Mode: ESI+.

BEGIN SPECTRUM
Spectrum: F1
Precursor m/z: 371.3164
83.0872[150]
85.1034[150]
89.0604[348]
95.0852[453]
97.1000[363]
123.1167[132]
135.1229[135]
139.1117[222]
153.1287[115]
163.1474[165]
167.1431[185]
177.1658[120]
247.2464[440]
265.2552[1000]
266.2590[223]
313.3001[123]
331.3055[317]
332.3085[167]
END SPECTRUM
Ion formula probably C22H43O4+. Retention 447 s.

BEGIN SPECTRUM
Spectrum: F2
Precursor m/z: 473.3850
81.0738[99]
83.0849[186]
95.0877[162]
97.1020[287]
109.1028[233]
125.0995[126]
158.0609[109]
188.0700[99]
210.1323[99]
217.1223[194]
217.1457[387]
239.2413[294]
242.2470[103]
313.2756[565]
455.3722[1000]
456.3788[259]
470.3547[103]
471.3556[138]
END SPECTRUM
Ion formula probably C27H53O6+. Retention 448 s.
Assigned peaks: 83.0849: C6H11+; 97.1020: C7H13+; 217.1223: C14H17O2+; 313.2756: C19H37O3+; 455.3722: C27H51O5+

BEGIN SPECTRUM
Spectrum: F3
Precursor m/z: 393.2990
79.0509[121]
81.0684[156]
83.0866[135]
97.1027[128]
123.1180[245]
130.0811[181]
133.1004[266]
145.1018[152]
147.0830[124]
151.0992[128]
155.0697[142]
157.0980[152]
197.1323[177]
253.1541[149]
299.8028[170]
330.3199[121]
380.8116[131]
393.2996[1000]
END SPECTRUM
Composition C22H42NaO4+; not identified further. Another ion of the same compound would help confirm this. Retention 448 s.

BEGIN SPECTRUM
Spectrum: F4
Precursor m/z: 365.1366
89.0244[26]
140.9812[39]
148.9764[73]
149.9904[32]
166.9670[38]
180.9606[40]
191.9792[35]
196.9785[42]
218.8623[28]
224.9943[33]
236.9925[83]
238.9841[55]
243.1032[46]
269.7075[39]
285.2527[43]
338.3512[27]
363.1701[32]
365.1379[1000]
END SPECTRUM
Ion formula probably C20H22NaO5+. This scan alone may not settle the call. Retention 448 s.

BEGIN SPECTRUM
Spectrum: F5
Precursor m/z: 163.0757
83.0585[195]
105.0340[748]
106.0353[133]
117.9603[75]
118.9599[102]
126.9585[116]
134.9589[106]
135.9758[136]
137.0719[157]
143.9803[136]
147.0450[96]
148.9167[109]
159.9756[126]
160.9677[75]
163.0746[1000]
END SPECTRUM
Likely formula C10H10O2 ([M+H]+, ion C10H11O2+). Retention 457 s.

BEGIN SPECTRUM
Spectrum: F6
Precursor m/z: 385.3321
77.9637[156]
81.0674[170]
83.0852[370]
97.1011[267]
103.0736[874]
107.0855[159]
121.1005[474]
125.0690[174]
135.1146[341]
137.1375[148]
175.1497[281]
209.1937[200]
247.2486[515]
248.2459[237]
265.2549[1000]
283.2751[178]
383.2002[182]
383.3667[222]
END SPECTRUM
Ion formula probably C23H45O4+. Some main peaks are unassigned, so the spectrum may be mixed. Retention 463 s.

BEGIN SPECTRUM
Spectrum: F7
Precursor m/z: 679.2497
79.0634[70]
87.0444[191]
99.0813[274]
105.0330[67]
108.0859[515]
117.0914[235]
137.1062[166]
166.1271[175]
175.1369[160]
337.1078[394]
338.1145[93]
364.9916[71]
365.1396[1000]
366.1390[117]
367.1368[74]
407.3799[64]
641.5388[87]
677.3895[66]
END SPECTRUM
Ion formula probably C36H35N6O8+. This scan alone may not settle the call. Estimated probability 0.65. Retention 468 s.
Assigned peaks: 87.0444: C4H7O2+; 99.0813: C6H11O+; 105.0330: C7H5O+; 117.0914: C6H13O2+; 338.1145: C18H16N3O4+; 367.1368: C14H19N6O6+

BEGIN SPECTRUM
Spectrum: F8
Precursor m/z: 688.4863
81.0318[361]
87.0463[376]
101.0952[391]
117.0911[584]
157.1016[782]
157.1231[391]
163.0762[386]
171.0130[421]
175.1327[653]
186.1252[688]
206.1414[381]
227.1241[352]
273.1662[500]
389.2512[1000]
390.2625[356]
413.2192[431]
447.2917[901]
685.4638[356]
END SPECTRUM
Fragments with one fitting formula: 157.1231 C9H17O2+, 157.1016 C12H13+, 117.0911 C6H13O2+. Formula: undetermined. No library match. Retention 471 s.

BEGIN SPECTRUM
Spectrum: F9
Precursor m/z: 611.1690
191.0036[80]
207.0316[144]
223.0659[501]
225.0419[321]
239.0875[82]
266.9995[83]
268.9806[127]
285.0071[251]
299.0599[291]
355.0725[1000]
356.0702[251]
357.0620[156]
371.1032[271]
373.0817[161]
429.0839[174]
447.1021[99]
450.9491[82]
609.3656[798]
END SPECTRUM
Likely siloxane background ion. Estimated probability 0.95. Retention 475 s.

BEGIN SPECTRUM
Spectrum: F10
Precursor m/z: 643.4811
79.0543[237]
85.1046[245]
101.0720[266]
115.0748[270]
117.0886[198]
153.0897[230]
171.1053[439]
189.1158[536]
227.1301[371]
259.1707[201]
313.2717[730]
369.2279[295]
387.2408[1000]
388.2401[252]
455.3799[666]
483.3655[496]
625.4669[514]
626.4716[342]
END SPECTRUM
Composition C36H67O9+; not identified further. This scan alone may not settle the call. Retention 479 s.

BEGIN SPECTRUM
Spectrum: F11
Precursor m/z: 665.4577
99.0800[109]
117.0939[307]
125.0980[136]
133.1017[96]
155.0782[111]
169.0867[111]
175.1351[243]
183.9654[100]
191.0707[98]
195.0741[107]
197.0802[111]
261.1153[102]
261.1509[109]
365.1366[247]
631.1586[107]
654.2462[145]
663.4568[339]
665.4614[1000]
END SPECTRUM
Fragments with one fitting formula: 169.0867 C9H13O3+, 133.1017 C10H13+. Formula: undetermined. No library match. Retention 480 s.

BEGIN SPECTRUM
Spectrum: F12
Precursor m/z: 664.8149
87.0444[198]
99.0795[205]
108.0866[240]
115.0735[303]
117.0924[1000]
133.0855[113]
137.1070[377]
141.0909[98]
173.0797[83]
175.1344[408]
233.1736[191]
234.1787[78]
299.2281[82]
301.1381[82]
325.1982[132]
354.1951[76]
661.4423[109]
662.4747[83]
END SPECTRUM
Fragments with one fitting formula: 137.1070 C8H13N2+, 87.0444 C4H7O2+. Formula: undetermined. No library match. Retention 496 s.

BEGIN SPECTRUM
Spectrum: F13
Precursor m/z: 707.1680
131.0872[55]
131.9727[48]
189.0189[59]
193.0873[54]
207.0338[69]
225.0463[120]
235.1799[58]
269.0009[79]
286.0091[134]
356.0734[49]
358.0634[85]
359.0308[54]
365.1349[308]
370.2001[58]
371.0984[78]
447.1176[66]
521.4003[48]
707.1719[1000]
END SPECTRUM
Formula: undetermined. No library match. Retention 508 s.

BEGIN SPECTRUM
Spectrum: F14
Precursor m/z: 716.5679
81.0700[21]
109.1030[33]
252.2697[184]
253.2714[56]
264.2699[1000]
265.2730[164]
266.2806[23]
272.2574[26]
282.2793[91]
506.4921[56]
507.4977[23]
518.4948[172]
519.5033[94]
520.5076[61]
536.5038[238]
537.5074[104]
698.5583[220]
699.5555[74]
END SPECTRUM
Probably HexCer 34:1;O3, C40H77NO9, as [M+H]+. Estimated probability 0.71. Retention 515 s.
Assigned peaks: 252.2697: C17H34N+; 264.2699: C18H34N+; 282.2793: C18H36NO+; 506.4921: C33H64NO2+; 518.4948: C34H64NO2+; 520.5076: C34H66NO2+; 536.5038: C34H66NO3+; 698.5583: C40H76NO8+

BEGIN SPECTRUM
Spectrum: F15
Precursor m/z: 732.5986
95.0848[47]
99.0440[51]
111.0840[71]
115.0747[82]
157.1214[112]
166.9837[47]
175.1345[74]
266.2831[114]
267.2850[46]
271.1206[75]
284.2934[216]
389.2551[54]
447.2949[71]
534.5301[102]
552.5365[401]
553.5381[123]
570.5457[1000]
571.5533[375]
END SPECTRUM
Probably HexCer 35:0;O3, C41H81NO9, as [M+H]+. Estimated probability 0.75. Retention 522 s.
Assigned peaks: 95.0848: C7H11+; 99.0440: C5H7O2+; 115.0747: C6H11O2+; 389.2551: C20H37O7+; 447.2949: C23H43O8+; 552.5365: C35H70NO3+; 570.5457: C35H72NO4+

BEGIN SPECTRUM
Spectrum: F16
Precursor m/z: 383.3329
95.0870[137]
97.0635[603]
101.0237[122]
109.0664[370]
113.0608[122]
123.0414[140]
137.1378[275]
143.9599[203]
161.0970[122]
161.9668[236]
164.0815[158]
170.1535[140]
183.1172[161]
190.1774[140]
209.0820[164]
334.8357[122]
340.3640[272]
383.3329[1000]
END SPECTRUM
Ion formula probably C27H43O+. This scan alone may not settle the call. Some main peaks are unassigned, so the spectrum may be mixed. Retention 523 s.

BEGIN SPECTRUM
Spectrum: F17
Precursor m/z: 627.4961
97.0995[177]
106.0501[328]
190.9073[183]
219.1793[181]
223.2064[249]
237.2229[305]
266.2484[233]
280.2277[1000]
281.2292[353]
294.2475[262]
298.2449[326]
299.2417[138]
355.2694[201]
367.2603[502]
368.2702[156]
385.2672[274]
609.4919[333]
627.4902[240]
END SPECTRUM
Ion formula probably C35H67N2O7+. Retention 526 s.

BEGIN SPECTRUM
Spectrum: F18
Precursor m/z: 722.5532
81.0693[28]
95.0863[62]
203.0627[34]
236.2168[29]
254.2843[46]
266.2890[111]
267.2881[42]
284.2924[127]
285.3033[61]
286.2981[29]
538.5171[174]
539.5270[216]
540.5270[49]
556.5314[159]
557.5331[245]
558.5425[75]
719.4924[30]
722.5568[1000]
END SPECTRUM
Ion formula probably C40H77NNaO8+. Another ion of the same compound would help confirm this. Retention 529 s.

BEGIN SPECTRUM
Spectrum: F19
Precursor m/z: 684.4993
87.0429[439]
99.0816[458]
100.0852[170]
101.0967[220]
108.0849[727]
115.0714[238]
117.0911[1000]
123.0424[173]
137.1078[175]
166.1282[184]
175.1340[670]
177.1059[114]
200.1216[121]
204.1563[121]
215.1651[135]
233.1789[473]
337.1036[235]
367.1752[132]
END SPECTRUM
Fragments with one fitting formula: 137.1078 C8H13N2+, 117.0911 C6H13O2+, 101.0967 C6H13O+. Formula: undetermined. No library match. Retention 536 s.

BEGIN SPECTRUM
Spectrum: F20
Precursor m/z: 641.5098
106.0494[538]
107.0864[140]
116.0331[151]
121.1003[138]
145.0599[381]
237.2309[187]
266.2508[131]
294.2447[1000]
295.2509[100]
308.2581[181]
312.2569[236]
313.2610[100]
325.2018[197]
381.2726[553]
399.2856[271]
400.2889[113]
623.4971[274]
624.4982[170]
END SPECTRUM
Composition C36H69N2O7+; not identified further. This scan alone may not settle the call. Retention 539 s.

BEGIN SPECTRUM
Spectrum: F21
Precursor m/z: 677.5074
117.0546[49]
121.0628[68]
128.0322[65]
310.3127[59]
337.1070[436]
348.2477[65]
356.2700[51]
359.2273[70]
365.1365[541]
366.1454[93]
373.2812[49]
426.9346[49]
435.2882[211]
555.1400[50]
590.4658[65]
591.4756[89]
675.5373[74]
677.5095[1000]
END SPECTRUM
Ion formula probably C37H70N2NaO7+. Another ion of the same compound would help confirm this. Retention 555 s.

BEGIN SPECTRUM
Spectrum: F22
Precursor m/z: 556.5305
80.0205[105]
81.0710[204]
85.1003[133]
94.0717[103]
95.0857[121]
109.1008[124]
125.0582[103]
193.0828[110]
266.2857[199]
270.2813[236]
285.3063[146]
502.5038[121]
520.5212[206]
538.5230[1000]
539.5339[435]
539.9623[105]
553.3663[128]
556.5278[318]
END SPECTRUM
Ion formula probably C34H70NO4+. Retention 556 s.

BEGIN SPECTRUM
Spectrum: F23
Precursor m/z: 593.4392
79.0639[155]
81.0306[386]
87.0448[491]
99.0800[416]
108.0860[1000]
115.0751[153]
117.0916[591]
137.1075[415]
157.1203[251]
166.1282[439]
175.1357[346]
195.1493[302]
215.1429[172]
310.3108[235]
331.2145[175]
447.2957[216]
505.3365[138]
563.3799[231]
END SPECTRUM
Fragments with one fitting formula: 137.1075 C8H13N2+, 117.0916 C6H13O2+, 87.0448 C4H7O2+. Formula: undetermined. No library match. Retention 561 s.

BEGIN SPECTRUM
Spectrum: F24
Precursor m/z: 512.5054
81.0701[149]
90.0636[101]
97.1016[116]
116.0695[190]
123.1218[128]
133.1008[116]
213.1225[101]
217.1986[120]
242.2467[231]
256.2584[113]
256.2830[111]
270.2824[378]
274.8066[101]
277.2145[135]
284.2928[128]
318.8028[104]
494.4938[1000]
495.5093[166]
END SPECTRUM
Likely formula C32H65NO3 ([M+H]+, ion C32H66NO3+). Retention 561 s.

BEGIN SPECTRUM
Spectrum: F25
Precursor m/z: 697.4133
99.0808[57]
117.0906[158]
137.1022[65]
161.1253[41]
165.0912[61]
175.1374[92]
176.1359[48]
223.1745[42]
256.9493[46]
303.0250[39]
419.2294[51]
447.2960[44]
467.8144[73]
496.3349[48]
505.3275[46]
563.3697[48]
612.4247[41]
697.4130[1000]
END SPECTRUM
Fragments with one fitting formula: 99.0808 C6H11O+. Formula: undetermined. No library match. Retention 563 s.

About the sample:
Organism: Homo sapiens
Mass spectrometer: maXis
Recent antibiotic use: <1 month
Material: stool
Clinical group: rotavirus vaccine non-responder
Extract: ethanol extraction
Study: CMI - UVA Fecal Metabolomics 10.11.2018
MassIVE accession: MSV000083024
